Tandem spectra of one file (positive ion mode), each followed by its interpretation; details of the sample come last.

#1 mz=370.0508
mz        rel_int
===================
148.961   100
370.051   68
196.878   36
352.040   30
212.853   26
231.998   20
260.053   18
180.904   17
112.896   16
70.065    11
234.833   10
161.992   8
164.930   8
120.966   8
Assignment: Composition C11H18KNNaO9+; not identified further. This ion alone may not settle the call. Some main peaks are unassigned, so the spectrum may be mixed. Elutes at 0.3 min.

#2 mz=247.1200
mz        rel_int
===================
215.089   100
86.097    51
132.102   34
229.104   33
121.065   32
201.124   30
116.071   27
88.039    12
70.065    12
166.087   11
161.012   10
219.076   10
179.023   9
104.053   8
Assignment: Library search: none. Formula: undetermined. Fragments with one fitting formula: 166.087 C9H12NO2+, 132.102 C6H14NO2+, 116.071 C5H10NO2+, 88.039 C3H6NO2+, 86.097 C5H12N+, 70.065 C4H8N+. Often a marker: 86.097 (leucine or isoleucine immonium); isomers are possible. Elutes at 0.7 min.

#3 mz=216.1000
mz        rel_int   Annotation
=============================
121.065   100       C8H9O+
96.044    26        C5H6NO+
216.102   15        C13H14NO2+ (precursor)
122.068   5
93.070    5         C7H9+
Assignment: Ion C13H14NO2+, likely [M+H]+ of C13H13NO2; structure open. Elutes at 0.7 min.

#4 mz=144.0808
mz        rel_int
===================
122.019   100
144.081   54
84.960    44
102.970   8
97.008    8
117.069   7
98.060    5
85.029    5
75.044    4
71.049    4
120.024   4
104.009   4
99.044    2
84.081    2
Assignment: Best ion formula, uncertain: C10H10N+. May be an in-source fragment. Some main peaks are unassigned, so the spectrum may be mixed. Elutes at 0.9 min.

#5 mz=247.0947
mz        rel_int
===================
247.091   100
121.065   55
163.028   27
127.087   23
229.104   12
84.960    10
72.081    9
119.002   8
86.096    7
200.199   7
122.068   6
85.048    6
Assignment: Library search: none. Formula: undetermined. Fragments with one fitting formula: 127.087 C6H11N2O+, 121.065 C8H9O+, 86.096 C5H12N+, 72.081 C4H10N+. Elutes at 1.0 min.

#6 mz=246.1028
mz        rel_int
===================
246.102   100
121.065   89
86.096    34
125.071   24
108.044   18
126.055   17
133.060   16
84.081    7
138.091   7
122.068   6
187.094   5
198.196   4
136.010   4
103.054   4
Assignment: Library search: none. Formula: undetermined. Fragments with one fitting formula: 125.071 C6H9N2O+. Elutes at 1.0 min.

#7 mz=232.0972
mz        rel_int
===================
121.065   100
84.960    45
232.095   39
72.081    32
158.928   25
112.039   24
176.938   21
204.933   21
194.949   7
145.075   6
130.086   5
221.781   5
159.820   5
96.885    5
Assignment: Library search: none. Formula: undetermined. Fragments with one fitting formula: 121.065 C8H9O+, 112.039 C5H6NO2+. Elutes at 1.2 min.

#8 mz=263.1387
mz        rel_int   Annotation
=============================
70.065    100       C4H8N+
263.139   28        C14H19N2O3+ (precursor)
87.044    12        C4H7O2+
235.085   6
121.065   6         C8H9O+
86.097    4
206.952   3
103.867   3
223.808   3
Assignment: Best ion formula, uncertain: C14H19N2O3+. May be an in-source fragment. Elutes at 1.2 min.

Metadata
Species: Homo sapiens
Mass spectrometer: Q Exactive
Extract: 80% methanol
Time: waking
Material: saliva
Study: SEED - Saliva Dataset
